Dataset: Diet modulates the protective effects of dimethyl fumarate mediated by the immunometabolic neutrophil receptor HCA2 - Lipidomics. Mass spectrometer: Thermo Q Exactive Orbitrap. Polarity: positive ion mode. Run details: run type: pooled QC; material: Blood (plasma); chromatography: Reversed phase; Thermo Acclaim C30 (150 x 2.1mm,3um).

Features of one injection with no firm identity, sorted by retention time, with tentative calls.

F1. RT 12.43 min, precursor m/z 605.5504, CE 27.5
pic 433.3310 intensité 55,
pic 411.3487 intensité 100 C25H47O4+ loss of C14H26,
pic 383.3168 intensité 42 C23H43O4+,
pic 155.1433 intensité 36 C10H19O+,
pic 95.0858 intensité 56 C7H11+,
pic 85.1017 intensité 37 C6H13+,
pic 83.0858 intensité 32 C6H11+,
pic 81.0701 intensité 44 C6H9+,
pic 71.0858 intensité 44 C5H11+,
pic 57.0704 intensité 42 C4H9+
Call: Ion formula probably C39H73O4+. The spectrum may be mixed.

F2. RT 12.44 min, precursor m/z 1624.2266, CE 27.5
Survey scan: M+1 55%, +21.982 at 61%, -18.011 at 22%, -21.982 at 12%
pic 1200.4358 intensité 6,
pic 1044.7980 intensité 6,
pic 796.0623 intensité 6,
pic 703.0803 intensité 6,
pic 674.0179 intensité 7,
pic 647.1135 intensité 6,
pic 639.5406 intensité 8,
pic 351.6026 intensité 6,
pic 184.0739 intensité 100 C5H15NO4P+,
pic 146.9823 intensité 8
Call: [2M+H]+ of PC 38:3, C46H86NO8P. This ion alone may not settle the call. Estimated probability 0.93.

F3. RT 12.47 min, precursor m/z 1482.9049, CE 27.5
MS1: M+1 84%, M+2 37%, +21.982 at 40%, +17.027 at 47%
pic 630.6220 intensité 13,
pic 290.0879 intensité 15 C11H16NO8+,
pic 282.2797 intensité 9 C18H36NO+,
pic 264.2693 intensité 79 C18H34N+,
pic 204.0873 intensité 100 C8H14NO5+,
pic 186.0768 intensité 53 C8H12NO4+,
pic 168.0661 intensité 10 C8H10NO3+,
pic 144.0659 intensité 24 C6H10NO3+,
pic 138.0554 intensité 21 C7H8NO2+,
pic 126.0553 intensité 28 C6H8NO2+
Call: C73H132N3O27+; most likely C73H131N3O27 as [M+H]+. No structure assigned. Estimated probability 0.75.
Chance of each structure for C73H131N3O27 [M+H]+: 10% CCCCCCCCC=CCCCCCCCCCCCCCC(=O)NC(COC1OC(CO)C(OC2OC(CO)C(OC3OC(CO)C(O)C(O)C3NC(C)=O)C(OC3(C(=O)O)CC(O)C(NC(=O)CO)C(C(O)C(O)CO)O3)C2O)C(O)C1O)C(O)C=CCCCCCCCCCCCCC; 90% not listed

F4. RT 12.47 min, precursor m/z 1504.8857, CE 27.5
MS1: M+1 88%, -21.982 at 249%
pic 1460.9048 intensité 5 C72H131N3NaO25+ loss of CO2,
pic 1197.8002 intensité 100,
pic 994.7216 intensité 9,
pic 133.0900 intensité 6
Call: C73H131N3NaO27+; most likely C73H131N3O27 as [M+Na]+. No structure assigned. This ion alone may not settle the call. Estimated probability 0.70.

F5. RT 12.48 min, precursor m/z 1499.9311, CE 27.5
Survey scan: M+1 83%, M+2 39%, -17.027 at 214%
pic 630.6201 intensité 17,
pic 290.0876 intensité 15 C11H16NO8+,
pic 282.2798 intensité 8 C18H36NO+,
pic 264.2693 intensité 63 C18H34N+,
pic 204.0873 intensité 100 C8H14NO5+,
pic 186.0767 intensité 47 C8H12NO4+,
pic 168.0662 intensité 8 C8H10NO3+,
pic 144.0660 intensité 18 C6H10NO3+,
pic 138.0553 intensité 15 C7H8NO2+,
pic 126.0553 intensité 22 C6H8NO2+
Call: Ion formula probably C73H135N4O27+. This ion alone may not settle the call. Estimated probability 0.74.

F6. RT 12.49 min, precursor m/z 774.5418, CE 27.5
pic 731.5013 intensité 6 C43H72O7P+ loss of C2H5N,
pic 633.5256 intensité 7 C43H69O3+ loss of C2H8NO4P,
pic 463.2234 intensité 5 C25H36O6P+,
pic 186.0786 intensité 3,
pic 185.0776 intensité 7,
pic 184.0739 intensité 100 C5H15NO4P+,
pic 164.0088 intensité 14,
pic 120.9666 intensité 10,
pic 86.0967 intensité 3
Call: Ion formula probably C45H77NO7P+. The call may need more than this one scan. Estimated probability 0.62. The spectrum may be mixed.

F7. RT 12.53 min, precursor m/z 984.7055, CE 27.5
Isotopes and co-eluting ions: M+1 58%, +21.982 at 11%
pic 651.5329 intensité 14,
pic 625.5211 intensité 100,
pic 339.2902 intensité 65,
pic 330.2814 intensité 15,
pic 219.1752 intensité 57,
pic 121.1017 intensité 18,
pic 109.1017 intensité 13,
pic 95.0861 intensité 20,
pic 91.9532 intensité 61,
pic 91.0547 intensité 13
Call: Small ions: 121.1017 C9H13+, 109.1017 C8H13+, 95.0861 C7H11+, 91.0547 C7H7+.

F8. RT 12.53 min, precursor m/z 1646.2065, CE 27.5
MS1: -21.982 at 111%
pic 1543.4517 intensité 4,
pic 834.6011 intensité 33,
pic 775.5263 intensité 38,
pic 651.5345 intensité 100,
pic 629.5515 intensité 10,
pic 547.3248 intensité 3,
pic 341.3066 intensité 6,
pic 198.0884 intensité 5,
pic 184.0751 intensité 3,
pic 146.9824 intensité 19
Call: Ion formula probably C92H172N2NaO16P2+. This ion alone may not settle the call. Some main peaks are unassigned, so the spectrum may be mixed.
